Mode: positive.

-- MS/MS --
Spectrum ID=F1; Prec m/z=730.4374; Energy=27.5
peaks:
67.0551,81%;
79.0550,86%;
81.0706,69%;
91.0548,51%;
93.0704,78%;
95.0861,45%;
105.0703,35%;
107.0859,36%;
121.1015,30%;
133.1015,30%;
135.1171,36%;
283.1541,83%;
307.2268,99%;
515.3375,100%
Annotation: Likely formula C37H60O13 ([M+NH4]+, ion C37H64NO13+). (p = 0.82).
Annotated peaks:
- 67.0551 C5H7+
- 79.0550 C6H7+
- 81.0706 C6H9+
- 91.0548 C7H7+
- 93.0704 C7H9+
- 95.0861 C7H11+
- 105.0703 C8H9+
- 107.0859 C8H11+
- 121.1015 C9H13+
- 133.1015 C10H13+
- 135.1171 C10H15+
- 283.1541 C15H23O5+
- 307.2268 C19H31O3+

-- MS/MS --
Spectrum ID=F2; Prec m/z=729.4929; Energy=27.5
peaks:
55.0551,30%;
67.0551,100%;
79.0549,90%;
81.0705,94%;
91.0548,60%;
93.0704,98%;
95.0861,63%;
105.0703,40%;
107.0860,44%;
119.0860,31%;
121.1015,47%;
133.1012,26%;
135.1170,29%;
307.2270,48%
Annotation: Low-mass fragments fit 135.1170 C10H15+, 133.1012 C10H13+, 121.1015 C9H13+, 119.0860 C9H11+, 107.0860 C8H11+, 105.0703 C8H9+, 95.0861 C7H11+, 93.0704 C7H9+, 91.0548 C7H7+, 81.0705 C6H9+.

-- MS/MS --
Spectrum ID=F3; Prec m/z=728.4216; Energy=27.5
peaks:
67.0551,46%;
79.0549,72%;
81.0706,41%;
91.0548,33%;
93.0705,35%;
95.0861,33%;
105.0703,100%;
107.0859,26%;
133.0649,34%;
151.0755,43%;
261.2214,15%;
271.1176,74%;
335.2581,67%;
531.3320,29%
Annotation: Likely formula C37H58O13 ([M+NH4]+, ion C37H62NO13+). (p = 0.78).
Annotated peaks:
- 67.0551 C5H7+
- 79.0549 C6H7+
- 81.0706 C6H9+
- 91.0548 C7H7+
- 93.0705 C7H9+
- 95.0861 C7H11+
- 105.0703 C8H9+
- 107.0859 C8H11+
- 133.0649 C9H9O+
- 151.0755 C9H11O2+
- 261.2214 C18H29O+
- 271.1176 C13H19O6+
- 335.2581 C21H35O3+
- 531.3320 C31H47O7+

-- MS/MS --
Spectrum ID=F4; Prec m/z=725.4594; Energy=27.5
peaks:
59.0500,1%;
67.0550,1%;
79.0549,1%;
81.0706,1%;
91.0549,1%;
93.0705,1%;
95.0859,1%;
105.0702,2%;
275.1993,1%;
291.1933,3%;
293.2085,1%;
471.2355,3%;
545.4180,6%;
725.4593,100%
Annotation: Best ion formula, uncertain: C41H66NaO9+. (p = 0.57).
Annotated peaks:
- 59.0500 C3H7O+
- 67.0550 C5H7+
- 79.0549 C6H7+
- 81.0706 C6H9+
- 91.0549 C7H7+
- 93.0705 C7H9+
- 95.0859 C7H11+
- 105.0702 C8H9+
- 275.1993 C16H28NaO2+
- 291.1933 C16H28NaO3+
- 293.2085 C16H30NaO3+
- 471.2355 C25H36NaO7+
- 545.4180 C32H58NaO5+
- 725.4593 precursor

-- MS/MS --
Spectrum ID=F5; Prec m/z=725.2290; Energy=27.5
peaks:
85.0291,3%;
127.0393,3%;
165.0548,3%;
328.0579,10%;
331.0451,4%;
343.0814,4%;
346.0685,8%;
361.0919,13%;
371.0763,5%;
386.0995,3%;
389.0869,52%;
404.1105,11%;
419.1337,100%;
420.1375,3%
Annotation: [M+H]+ of C33H40O18; a weak lead is Natsudaidain 3-(4-O-3-hydroxy-3-methylglutaroylglucoside), COc1ccc(-c2oc3c(OC)c(OC)c(OC)c(OC)c3c(=O)c2OC2OC(CO)C(OC(=O)CC(C)(O)CC(=O)O)C(O)C2O)cc1OC or something close to it. (p = 0.52).
Structure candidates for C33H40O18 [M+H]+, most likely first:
- Natsudaidain 3-(4-O-3-hydroxy-3-methylglutaroylglucoside), COc1ccc(-c2oc3c(OC)c(OC)c(OC)c(OC)c3c(=O)c2OC2OC(CO)C(OC(=O)CC(C)(O)CC(=O)O)C(O)C2O)cc1OC: 0.43
- COc1ccc(-c2oc3c(OC)c(OC)c(OC)c(OC)c3c(=O)c2OC2OC(COC(=O)CC(C)(O)CC(=O)O)C(O)C(O)C2O)cc1OC: 0.36
- none of these: 0.21
Annotated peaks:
- 331.0451 C16H11O8+
- 343.0814 C18H15O7+
- 361.0919 C18H17O8+
- 371.0763 C19H15O8+
- 389.0869 C19H17O9+
- 404.1105 C20H20O9+•
- 419.1337 C21H23O9+

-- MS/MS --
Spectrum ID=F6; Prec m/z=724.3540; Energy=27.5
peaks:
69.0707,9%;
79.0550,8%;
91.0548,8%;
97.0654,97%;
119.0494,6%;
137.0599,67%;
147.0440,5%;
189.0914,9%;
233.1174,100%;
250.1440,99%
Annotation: Candidate ion formulas, none certain: C36H54NO14+ (81% of fragment height). Top candidate: [M+NH4]+ of C36H50O14. Assuming C36H54NO14+: peaks explained: 250.1440 C14H20NO3+, 233.1174 C14H17O3+, 189.0914 C12H13O2+, 147.0440 C9H7O2+, 137.0599 C8H9O2+, 119.0494 C8H7O+, 97.0654 C6H9O+, 91.0548 C7H7+, 79.0550 C6H7+, 69.0707 C5H9+.

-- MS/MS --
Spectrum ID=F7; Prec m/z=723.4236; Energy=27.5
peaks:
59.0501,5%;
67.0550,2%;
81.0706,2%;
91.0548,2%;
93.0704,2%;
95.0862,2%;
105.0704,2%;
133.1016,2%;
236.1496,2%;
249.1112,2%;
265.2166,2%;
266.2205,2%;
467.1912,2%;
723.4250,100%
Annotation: Low-mass fragments fit 133.1016 C10H13+, 105.0704 C8H9+, 95.0862 C7H11+, 93.0704 C7H9+, 91.0548 C7H7+.

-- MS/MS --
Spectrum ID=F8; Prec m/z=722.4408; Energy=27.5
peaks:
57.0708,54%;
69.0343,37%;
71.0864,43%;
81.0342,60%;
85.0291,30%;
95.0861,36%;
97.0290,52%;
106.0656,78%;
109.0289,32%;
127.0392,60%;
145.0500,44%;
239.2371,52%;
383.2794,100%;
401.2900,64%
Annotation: Low-mass fragments fit 145.0500 C6H9O4+, 127.0392 C6H7O3+, 109.0289 C6H5O2+, 106.0656 C7H8N+, 97.0290 C5H5O2+, 95.0861 C7H11+, 85.0291 C4H5O2+. Candidate ion formulas, none certain: C46H60NO6+ (64% of fragment height).

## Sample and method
Study organism: Adiantum capillus-veneris
Acquired on: Q Exactive
Dataset: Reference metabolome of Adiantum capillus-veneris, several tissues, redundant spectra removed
